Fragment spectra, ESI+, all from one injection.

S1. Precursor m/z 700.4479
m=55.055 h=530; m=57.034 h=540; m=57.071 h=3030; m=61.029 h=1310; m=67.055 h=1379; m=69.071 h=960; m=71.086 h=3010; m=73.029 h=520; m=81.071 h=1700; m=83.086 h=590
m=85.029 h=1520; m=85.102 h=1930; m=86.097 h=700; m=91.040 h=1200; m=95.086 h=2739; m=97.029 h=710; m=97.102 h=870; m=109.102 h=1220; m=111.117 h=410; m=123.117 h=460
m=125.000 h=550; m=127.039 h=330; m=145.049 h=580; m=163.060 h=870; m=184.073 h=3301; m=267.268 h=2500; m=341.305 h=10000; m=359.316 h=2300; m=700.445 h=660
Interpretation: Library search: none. No confident formula. Small ions: 109.102 C8H13+, 95.086 C7H11+, 85.102 C6H13+, 85.029 C4H5O2+, 81.071 C6H9+. CE 27.5.

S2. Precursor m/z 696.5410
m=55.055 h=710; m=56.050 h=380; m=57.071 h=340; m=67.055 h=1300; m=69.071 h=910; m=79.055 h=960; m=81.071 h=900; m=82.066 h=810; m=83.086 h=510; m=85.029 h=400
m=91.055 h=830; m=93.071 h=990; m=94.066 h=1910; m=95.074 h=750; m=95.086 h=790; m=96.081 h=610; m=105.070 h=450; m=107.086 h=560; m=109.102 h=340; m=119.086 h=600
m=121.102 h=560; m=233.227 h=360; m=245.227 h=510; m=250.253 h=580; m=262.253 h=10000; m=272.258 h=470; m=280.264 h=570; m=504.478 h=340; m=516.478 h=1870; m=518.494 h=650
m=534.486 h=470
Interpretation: Tentatively the lipid HexCer 34:3;O2 (C40H73NO8, [M+H]+). CE 27.5.

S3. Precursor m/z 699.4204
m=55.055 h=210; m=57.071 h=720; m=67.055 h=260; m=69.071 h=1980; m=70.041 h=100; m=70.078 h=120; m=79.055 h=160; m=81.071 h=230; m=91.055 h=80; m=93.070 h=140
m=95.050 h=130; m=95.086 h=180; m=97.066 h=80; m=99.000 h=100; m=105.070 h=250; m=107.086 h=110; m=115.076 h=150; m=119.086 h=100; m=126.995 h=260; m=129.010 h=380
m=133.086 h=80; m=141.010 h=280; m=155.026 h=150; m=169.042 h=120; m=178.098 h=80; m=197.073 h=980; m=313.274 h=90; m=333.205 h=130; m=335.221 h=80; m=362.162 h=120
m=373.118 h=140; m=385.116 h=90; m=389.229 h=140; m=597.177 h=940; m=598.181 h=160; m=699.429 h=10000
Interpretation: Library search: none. No confident formula. Small ions: 115.076 C6H11O2+, 105.070 C8H9+, 95.086 C7H11+, 81.071 C6H9+, 79.055 C6H7+. CE 27.5.

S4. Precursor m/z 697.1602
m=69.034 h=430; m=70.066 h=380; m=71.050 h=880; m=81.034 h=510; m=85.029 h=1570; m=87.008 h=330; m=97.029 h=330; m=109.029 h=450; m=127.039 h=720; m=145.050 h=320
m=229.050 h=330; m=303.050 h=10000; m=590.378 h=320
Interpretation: [M+H]+ of C30H32O19; a weak lead is Quercetin 3-(6''-malonylneohesperidoside), CC1OC(OC2C(Oc3c(-c4ccc(O)c(O)c4)oc4cc(O)cc(O)c4c3=O)OC(COC(=O)CC(=O)O)C(O)C2O)C(O)C(O)C1O or something close to it. Likely class: Flavonoids. CE 27.5.
Candidates for C30H32O19 [M+H]+, with the chance of each: CC1OC(Oc2cc(O)c3c(=O)c(OC4OC(COC(=O)CC(=O)O)C(O)C(O)C4O)c(-c4ccc(O)c(O)c4)oc3c2)C(O)C(O)C1O 0.30 | Quercetin 3-(6''-malonylneohesperidoside), CC1OC(OC2C(Oc3c(-c4ccc(O)c(O)c4)oc4cc(O)cc(O)c4c3=O)OC(COC(=O)CC(=O)O)C(O)C2O)C(O)C(O)C1O 0.24 | none of these 0.46

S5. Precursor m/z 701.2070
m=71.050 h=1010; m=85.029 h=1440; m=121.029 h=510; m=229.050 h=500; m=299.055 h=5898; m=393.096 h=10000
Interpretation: Likely formula C34H36O16 ([M+H]+, ion C34H37O16+). CE 27.5.

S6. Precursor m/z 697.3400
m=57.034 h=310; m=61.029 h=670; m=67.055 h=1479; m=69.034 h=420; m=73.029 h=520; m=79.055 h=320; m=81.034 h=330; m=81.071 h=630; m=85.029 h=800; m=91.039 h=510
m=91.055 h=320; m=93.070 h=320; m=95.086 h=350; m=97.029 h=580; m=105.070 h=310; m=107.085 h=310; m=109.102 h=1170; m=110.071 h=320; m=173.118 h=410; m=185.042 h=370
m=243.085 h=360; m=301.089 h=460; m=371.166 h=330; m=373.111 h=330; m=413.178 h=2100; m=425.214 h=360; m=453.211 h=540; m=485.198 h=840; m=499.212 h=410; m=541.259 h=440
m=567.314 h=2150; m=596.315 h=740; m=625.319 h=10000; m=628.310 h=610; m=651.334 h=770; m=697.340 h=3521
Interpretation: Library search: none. Formula candidates: C42H50ClN2O5+ 0.22; C41H50N2O6P+ 0.10. Small ions: 109.102 C8H13+, 97.029 C5H5O2+, 85.029 C4H5O2+, 73.029 C3H5O2+, 61.029 C2H5O2+. CE 27.5.

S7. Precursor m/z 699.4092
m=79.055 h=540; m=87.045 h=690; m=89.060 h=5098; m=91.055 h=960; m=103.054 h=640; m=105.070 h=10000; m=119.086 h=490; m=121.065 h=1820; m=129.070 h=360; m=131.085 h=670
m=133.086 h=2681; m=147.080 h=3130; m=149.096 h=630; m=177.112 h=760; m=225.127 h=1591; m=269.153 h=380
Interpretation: Ion formula probably C40H59O10+. This spectrum alone may not be enough to confirm it. CE 27.5.

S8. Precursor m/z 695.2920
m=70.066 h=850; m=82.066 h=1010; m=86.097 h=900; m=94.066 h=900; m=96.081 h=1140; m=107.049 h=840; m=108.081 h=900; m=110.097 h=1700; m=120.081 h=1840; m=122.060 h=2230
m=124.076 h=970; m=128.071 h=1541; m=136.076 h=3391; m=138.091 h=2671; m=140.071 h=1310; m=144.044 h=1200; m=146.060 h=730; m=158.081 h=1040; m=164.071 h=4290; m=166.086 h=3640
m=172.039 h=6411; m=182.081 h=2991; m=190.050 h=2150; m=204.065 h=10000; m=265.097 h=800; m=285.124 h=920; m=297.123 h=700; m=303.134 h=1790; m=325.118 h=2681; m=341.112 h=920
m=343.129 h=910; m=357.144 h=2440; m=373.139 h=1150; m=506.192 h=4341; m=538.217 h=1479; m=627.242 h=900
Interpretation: Likely formula C35H42N4O11 ([M+H]+, ion C35H43N4O11+). CE 27.5.

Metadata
Source given for the study: Cucurbita moschata
MS platform: Q Exactive
Study: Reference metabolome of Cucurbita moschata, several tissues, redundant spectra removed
